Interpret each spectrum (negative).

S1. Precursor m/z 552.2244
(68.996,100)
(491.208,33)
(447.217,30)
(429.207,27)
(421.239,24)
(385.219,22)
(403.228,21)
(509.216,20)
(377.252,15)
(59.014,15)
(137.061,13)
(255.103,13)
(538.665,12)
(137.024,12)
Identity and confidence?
Fragments with one fitting formula: 137.061 C8H9O2-, 59.014 C2H3O2-. Energy setting: 27.5.

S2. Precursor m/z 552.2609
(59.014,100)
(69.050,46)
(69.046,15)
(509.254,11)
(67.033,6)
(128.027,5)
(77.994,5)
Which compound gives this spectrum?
Likely Cytochalasin D, C=C1C(C)C2C(Cc3ccccc3)NC(=O)C23C(OC(C)=O)C=CC(C)(O)C(=O)C(C)CC=CC3C1O (C30H37NO6, [M+HCOO]-). Estimated probability 0.76. Energy setting: 27.5.
Assigned peaks: 59.014 C2H3O2- acetate or sugar cross-ring ion; 509.254 C30H37O7- loss of HNCO

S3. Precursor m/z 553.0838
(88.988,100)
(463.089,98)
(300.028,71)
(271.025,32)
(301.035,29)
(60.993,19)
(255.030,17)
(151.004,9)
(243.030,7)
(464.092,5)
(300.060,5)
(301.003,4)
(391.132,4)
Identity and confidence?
Likely formula C23H22O16 ([M-H]-, ion C23H21O16-). Estimated probability 0.73. Energy setting: 27.5.
Assigned peaks: 60.993 CHO3-; 88.988 C2HO4-; 243.030 C13H7O5-; 300.028 C15H8O7-•; 301.035 C15H9O7-; 463.089 C21H19O12- loss of C2H2O4

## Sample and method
Source given for the study: Schisandra chinensis
Mass spectrometer: Q Exactive
Project: Reference metabolome of Schisandra chinensis, several tissues, redundant spectra removed
